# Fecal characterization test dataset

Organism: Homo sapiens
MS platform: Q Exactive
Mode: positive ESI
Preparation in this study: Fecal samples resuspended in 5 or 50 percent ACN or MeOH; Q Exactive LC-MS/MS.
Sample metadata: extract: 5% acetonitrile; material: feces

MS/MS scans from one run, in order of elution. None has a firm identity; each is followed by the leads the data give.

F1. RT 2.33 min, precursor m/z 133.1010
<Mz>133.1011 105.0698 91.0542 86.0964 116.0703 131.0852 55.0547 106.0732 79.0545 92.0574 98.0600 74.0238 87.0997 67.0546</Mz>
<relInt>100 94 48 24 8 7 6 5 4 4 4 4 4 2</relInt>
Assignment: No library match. No formula scored well. Mass differences fit C2H4 to 105.0698, C3H6 to 91.0542. Small ions: 131.0852 C10H11+, 105.0698 C8H9+, 91.0542 C7H7+, 55.0547 C4H7+. Often a marker: 91.0542 (benzyl or tropylium); isomers are possible.

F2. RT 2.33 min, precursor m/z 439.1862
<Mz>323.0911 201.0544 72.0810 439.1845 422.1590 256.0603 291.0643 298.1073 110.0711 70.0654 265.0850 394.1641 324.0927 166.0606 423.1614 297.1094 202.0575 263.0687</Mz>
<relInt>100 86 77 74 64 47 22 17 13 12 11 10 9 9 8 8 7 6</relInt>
<annotation>"C19H15O5+" "C12H9O3+" "C4H10N+" "precursor" "C24H24NO6+" "C14H10NO4+" "C18H11O4+" "C17H16NO4+" "" "C4H8N+" "C17H13O3+" "C23H24NO5+" "" "" "" "" "" ""</annotation>
Assignment: Ion C24H27N2O6+, likely [M+H]+ of C24H26N2O6; structure open.

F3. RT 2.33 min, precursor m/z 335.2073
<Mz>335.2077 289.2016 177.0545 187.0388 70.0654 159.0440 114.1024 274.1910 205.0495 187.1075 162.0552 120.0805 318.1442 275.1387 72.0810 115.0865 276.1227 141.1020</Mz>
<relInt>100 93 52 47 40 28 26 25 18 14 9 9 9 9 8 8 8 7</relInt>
<annotation>"precursor" "C16H25N4O+" "C10H9O3+" "" "C4H8N+" "C10H7O2+" "C5H12N3+" "C16H24N3O+" "" "C8H15N2O3+" "C9H8NO2+" "C8H10N+" "" "C15H19N2O3+" "C4H10N+" "C5H11N2O+" "" "C7H13N2O+"</annotation>
Assignment: Best ion formula, uncertain: C17H27N4O3+.

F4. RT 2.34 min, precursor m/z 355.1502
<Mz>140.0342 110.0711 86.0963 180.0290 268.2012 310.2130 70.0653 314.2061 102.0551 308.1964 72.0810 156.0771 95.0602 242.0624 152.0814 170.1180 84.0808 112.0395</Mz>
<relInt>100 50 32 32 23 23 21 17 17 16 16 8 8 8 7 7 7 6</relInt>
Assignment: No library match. No formula scored well. Small ions: 170.1180 C9H16NO2+, 152.0814 C7H10N3O+, 140.0342 C6H6NO3+, 112.0395 C5H6NO2+, 110.0711 C5H8N3+, 102.0551 C4H8NO2+, 95.0602 C5H7N2+, 86.0963 C5H12N+, 84.0808 C5H10N+, 72.0810 C4H10N+, 70.0653 C4H8N+. Often a marker: 110.0711 (histidine immonium), 86.0963 (leucine or isoleucine immonium), 70.0653 (proline immonium); isomers are possible.

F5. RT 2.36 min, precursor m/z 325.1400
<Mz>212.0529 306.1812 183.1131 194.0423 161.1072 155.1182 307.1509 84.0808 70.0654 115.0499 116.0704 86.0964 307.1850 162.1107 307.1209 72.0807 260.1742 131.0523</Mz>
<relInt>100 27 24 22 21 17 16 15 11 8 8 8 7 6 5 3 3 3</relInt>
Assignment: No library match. No formula scored well. Small ions: 161.1072 C10H13N2+, 155.1182 C8H15N2O+, 116.0704 C5H10NO2+, 115.0499 C4H7N2O2+, 86.0964 C5H12N+, 84.0808 C5H10N+, 70.0654 C4H8N+.

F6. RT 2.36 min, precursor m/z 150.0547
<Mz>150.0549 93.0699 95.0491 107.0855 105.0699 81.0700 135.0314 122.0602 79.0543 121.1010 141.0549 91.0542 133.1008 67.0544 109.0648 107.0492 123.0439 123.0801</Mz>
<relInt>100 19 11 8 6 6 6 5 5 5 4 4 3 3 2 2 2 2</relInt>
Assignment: Ion C8H8NO2+, likely [M+H]+ of C8H7NO2; structure open.

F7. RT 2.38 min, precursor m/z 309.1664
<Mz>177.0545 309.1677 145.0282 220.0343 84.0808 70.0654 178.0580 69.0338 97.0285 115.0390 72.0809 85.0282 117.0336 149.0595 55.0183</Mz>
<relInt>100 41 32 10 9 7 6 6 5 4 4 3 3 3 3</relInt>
<annotation>"C10H9O3+" "precursor" "C9H5O2+" "" "C5H10N+" "C4H8N+" "" "C4H5O+" "C5H5O2+" "C5H7O3+" "" "" "" "" ""</annotation>
Assignment: Best ion formula, uncertain: C12H25N2O7+. This spectrum alone may not be enough to confirm it.
Candidates for C12H24N2O7 [M+H]+, with the chance of each: fructosyl-lysine, NC(CCCCNCC(=O)C(O)C(O)C(O)CO)C(=O)O (0.35); something else (0.65)

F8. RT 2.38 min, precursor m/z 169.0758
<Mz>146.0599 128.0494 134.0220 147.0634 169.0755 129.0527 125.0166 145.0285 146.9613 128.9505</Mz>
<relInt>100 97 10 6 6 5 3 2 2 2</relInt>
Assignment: Reads as calcium adduct ion (CaC5H13N4+).
